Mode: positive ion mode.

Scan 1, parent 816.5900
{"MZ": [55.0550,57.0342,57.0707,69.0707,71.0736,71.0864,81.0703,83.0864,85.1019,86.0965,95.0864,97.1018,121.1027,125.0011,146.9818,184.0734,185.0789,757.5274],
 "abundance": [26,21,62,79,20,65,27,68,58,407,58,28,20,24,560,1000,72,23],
 "ion": ["","","C4H9+","C5H9+","","C5H11+","","C6H11+","C6H13+","C5H12N+","C7H11+","","","","C2H5NaO4P+","","",""]}
ID: Ion formula probably C46H84NNaO7P+. Class: Glycerophospholipids. Eluted at 6.5 min.

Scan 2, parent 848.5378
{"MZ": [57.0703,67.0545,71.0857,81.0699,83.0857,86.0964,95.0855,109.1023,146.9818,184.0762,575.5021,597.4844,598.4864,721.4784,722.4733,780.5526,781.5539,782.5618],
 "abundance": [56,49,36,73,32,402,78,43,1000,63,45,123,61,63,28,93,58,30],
 "ion": ["C4H9+","C5H7+","","C6H9+","","C5H12N+","C7H11+","C8H13+","C2H5NaO4P+","C12H10NO+","","","","","","","",""]}
ID: Ion formula probably C45H80NNaO10P+. Another ion of the same compound would help confirm this. Eluted at 6.9 min.

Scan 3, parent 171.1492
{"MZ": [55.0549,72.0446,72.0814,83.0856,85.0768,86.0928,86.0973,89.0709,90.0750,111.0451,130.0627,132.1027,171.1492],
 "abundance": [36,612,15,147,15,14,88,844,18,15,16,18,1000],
 "ion": ["C4H7+","C3H6NO+ (C6H13N lost)","","C6H11+ (C3H8N2O lost)","","","C5H12N+ (C4H7NO lost)","C3H9N2O+ (C6H10 lost)","","","","","C9H19N2O+ (precursor)"]}
ID: C9H19N2O+; most likely C9H18N2O as [M+H]+. No structure assigned. Eluted at 6.8 min.
Structure candidates for C9H18N2O [M+H]+, most likely first: 3-Cyclohexyl-1,1-dimethylurea, CN(C)C(=O)NC1CCCCC1, p=0.28; not listed, p=0.72

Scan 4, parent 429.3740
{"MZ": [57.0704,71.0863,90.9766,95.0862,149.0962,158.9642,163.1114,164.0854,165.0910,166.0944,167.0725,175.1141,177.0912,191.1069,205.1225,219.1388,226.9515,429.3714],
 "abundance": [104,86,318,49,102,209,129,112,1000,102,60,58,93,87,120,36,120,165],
 "ion": ["C4H9+","C5H11+","","C7H11+","C10H13O+","","C11H15O+","","C10H13O2+","","","","C11H13O2+","C12H15O2+","C13H17O2+","","","C29H49O2+ (precursor)"]}
ID: C29H49O2+; most likely C29H48O2 as [M+H]+. No structure assigned. Class: Prenol lipids. Eluted at 6.7 min.
Structure candidates, most likely first: Cc1c(C)c2c(c(C)c1O)CCC(C)(C=CCC(C)CCCC(C)CCCC(C)C)O2 as [M+H]+, p=0.13; Cc1c(C)c2c(c(C)c1O)CCC(C)(CCCC(C)CCCC(C)CCCC(C)(C)O)O2 as [M+H-H2O]+, p=0.07; 13-hydroxy-alpha-tocopherol, Cc1c(C)c2c(c(C)c1O)CCC(C)(CCCC(C)CCCC(C)CCCC(C)CO)O2 as [M+H-H2O]+, p=0.04; not listed, p=0.76

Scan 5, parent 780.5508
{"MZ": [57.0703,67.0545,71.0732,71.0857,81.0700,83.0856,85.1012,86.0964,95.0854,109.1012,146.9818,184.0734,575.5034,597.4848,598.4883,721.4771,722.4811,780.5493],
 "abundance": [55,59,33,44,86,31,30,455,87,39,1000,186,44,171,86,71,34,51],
 "ion": ["C4H9+","C5H7+","","C5H11+","C6H9+","","","C5H12N+","C7H11+","","C2H5NaO4P+","","","","","C39H71NaO8P+ (C3H9N lost)","","C42H80NNaO8P+ (precursor)"]}
ID: C42H80NNaO8P+; most likely C42H80NO8P as [M+Na]+. No structure assigned. Eluted at 6.5 min.

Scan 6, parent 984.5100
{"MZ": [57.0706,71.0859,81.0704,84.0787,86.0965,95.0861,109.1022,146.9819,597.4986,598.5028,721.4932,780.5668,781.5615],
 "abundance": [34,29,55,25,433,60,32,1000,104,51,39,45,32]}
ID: Fragments with one fitting formula: 95.0861 C7H11+, 86.0965 C5H12N+, 81.0704 C6H9+. Possible markers: 86.0965 (leucine or isoleucine immonium). Eluted at 6.7 min.

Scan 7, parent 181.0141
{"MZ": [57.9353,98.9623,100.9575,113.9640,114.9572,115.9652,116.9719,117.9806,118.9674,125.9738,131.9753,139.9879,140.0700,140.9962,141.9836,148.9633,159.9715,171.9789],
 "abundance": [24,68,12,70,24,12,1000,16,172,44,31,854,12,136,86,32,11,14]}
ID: Likely inorganic or metal-containing ion. Eluted at 6.6 min.

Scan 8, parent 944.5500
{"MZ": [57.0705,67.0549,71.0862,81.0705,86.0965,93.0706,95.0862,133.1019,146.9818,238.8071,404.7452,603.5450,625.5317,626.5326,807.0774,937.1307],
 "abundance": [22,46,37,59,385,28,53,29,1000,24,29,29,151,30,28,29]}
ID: Fragments with one fitting formula: 95.0862 C7H11+, 86.0965 C5H12N+, 81.0705 C6H9+. Possible markers: 86.0965 (leucine or isoleucine immonium). Eluted at 6.7 min.

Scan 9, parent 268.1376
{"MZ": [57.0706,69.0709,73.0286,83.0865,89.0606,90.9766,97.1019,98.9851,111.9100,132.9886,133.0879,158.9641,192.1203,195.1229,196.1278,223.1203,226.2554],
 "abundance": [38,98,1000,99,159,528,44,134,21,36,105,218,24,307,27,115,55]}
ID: Fragments with one fitting formula: 89.0606 C4H9O2+, 83.0865 C6H11+, 73.0286 C3H5O2+, 69.0709 C5H9+. Possible markers: 89.0606 (polyethylene glycol unit). Eluted at 6.6 min.

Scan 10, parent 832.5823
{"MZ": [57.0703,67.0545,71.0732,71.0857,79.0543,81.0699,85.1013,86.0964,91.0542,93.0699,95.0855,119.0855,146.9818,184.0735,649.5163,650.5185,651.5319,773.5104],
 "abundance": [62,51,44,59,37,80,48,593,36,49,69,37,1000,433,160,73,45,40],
 "ion": ["C4H9+","C5H7+","","C5H11+","","C6H9+","C6H13+","C5H12N+","","C7H9+","C7H11+","","C2H5NaO4P+","","","","","C43H75NaO8P+ (C3H9N lost)"]}
ID: C46H84NNaO8P+; most likely C46H84NO8P as [M+Na]+. No structure assigned. Class: Glycerophospholipids. Eluted at 6.8 min.

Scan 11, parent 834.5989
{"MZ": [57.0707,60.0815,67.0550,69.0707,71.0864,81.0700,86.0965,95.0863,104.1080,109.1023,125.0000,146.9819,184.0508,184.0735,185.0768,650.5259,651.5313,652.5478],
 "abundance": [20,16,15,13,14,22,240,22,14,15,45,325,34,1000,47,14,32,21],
 "ion": ["","","","","","","C5H12N+","","","","","C2H5NaO4P+","","","","","",""]}
ID: Ion formula probably C46H86NNaO8P+. Class: Glycerophospholipids. Eluted at 6.8 min.

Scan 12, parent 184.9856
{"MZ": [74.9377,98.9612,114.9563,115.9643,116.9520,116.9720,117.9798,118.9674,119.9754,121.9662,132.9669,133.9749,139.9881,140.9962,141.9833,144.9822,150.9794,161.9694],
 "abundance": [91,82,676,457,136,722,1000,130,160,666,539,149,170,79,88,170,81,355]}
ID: Likely inorganic or metal-containing ion. Eluted at 6.7 min.

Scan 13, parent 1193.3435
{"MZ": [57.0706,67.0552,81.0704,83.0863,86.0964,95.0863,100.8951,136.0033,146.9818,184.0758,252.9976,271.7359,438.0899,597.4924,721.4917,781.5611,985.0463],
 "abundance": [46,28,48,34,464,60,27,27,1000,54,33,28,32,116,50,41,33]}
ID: Fragments with one fitting formula: 95.0863 C7H11+, 86.0964 C5H12N+. Eluted at 6.8 min.

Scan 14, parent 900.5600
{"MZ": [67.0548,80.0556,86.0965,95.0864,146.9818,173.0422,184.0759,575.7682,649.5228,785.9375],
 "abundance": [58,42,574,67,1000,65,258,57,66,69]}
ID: Fragments with one fitting formula: 95.0864 C7H11+, 86.0965 C5H12N+, 67.0548 C5H7+. Eluted at 6.5 min.

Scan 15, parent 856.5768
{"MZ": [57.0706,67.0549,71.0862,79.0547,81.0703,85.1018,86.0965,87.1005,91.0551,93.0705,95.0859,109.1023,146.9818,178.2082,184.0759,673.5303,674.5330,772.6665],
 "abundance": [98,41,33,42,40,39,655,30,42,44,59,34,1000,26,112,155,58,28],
 "ion": ["C4H9+","C5H7+","","C6H7+","C6H9+","","C5H12N+","","C7H7+","C7H9+","C7H11+","","C2H5NaO4P+","","C12H10NO+","","",""]}
ID: Ion formula probably C48H84NNaO8P+. Eluted at 6.8 min.

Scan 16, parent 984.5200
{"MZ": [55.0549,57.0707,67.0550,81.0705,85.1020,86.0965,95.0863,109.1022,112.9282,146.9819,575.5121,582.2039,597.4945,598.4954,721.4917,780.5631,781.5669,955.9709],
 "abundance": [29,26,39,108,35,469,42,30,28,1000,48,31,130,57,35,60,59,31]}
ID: Fragments with one fitting formula: 86.0965 C5H12N+, 81.0705 C6H9+. Possible markers: 86.0965 (leucine or isoleucine immonium). Eluted at 6.9 min.

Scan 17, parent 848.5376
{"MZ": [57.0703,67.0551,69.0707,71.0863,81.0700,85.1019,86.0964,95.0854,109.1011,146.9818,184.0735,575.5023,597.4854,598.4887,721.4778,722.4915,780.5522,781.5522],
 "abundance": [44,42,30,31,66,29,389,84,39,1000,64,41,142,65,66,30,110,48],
 "ion": ["C4H9+","C5H7+","","","C6H9+","","C5H12N+","C7H11+","","C2H5NaO4P+","","","","","","","",""]}
ID: Ion formula probably C45H80NNaO10P+. Another ion of the same compound would help confirm this. Eluted at 6.5 min.

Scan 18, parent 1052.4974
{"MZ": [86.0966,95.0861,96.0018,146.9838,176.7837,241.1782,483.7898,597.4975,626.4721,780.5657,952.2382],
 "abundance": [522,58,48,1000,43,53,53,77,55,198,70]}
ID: Fragments with one fitting formula: 95.0861 C7H11+, 86.0966 C5H12N+. Possible markers: 86.0966 (leucine or isoleucine immonium). Eluted at 6.9 min.

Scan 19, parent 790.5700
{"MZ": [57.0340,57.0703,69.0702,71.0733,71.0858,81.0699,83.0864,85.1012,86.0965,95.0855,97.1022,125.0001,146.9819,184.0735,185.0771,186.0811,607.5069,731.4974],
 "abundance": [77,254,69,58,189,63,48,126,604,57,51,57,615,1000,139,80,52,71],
 "ion": ["C3H5O+","C4H9+","C5H9+","","C5H11+","C6H9+","C6H11+","C6H13+","C5H12N+","C7H11+","C7H13+","","C2H5NaO4P+","","","","","C41H73NaO7P+ (C3H9N lost)"]}
ID: Ion formula probably C44H82NNaO7P+. Class: Glycerophospholipids. Eluted at 6.8 min.

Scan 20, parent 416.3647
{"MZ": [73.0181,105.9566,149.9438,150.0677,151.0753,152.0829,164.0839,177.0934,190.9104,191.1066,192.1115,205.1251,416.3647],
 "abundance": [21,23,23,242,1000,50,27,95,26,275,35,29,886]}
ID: Ranked ion formulas (unconfirmed): C24H51NO2P+ (score 0.09, explains 65%). Eluted at 6.5 min.

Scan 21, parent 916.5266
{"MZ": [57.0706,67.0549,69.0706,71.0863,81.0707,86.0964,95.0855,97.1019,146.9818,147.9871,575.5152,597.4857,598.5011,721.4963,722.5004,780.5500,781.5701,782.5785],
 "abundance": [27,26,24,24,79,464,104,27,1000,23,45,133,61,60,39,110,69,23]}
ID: Fragments with one fitting formula: 95.0855 C7H11+, 86.0964 C5H12N+, 81.0707 C6H9+. Possible markers: 86.0964 (leucine or isoleucine immonium). Eluted at 6.6 min.

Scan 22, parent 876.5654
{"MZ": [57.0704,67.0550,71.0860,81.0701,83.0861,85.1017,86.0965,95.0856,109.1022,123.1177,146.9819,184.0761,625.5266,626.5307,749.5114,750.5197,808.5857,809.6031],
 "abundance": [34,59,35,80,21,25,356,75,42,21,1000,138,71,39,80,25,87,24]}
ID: Fragments with one fitting formula: 95.0856 C7H11+, 86.0965 C5H12N+, 81.0701 C6H9+, 67.0550 C5H7+. Eluted at 6.6 min.

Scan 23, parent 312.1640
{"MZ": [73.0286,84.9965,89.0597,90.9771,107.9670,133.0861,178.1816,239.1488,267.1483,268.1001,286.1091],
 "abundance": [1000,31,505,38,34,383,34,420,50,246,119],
 "ion": ["C3H5O2+","","C4H9O2+","","","C6H13O3+","","C10H23O6+ (C2H3NO2 lost)","","",""]}
ID: C12H26NO8+; most likely C12H22O8 as [M+NH4]+. No structure assigned. Eluted at 6.6 min.
Structure candidates for C12H22O8 [M+NH4]+, most likely first: O=COCCOCCOCCOCCOCCOC=O (in silico), p=0.16; O=C(O)CCOCCOCCOCCOCCC(=O)O, p=0.05; not listed, p=0.79

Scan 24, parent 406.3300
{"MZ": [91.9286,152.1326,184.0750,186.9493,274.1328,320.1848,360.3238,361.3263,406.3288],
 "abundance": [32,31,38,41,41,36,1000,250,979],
 "ion": ["","","","","","","C24H42NO+ (CH2O2 lost)","","C25H44NO3+ (precursor)"]}
ID: Ion formula probably C25H44NO3+. Eluted at 6.8 min.
Structure candidates for C25H43NO3 [M+H]+, most likely first: 2-amino-3-(4-hexadecoxyphenyl)propanoic acid, CCCCCCCCCCCCCCCCOc1ccc(CC(N)C(=O)O)cc1, p=0.27; 2-(hexadecylamino)-3-(4-hydroxyphenyl)propanoic acid, CCCCCCCCCCCCCCCCNC(Cc1ccc(O)cc1)C(=O)O, p=0.11; not listed, p=0.62

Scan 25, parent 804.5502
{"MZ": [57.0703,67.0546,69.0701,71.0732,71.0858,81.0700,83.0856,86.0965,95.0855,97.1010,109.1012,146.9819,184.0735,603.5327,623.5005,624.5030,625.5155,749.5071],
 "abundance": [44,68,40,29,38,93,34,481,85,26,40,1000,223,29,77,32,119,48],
 "ion": ["C4H9+","C5H7+","","","","C6H9+","","C5H12N+","C7H11+","","C8H13+","C2H5NaO4P+","","","","","",""]}
ID: C44H80NNaO8P+; most likely C44H80NO8P as [M+Na]+. No structure assigned. Eluted at 6.7 min.

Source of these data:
Source: Homo sapiens
Instrument: Q Exactive
Preparation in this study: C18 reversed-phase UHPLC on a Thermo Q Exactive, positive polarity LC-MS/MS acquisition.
Method: C18 RP-UHPLC, positive mode, Q Exactive
Material: blood plasma
Title: ONR HumanStudy
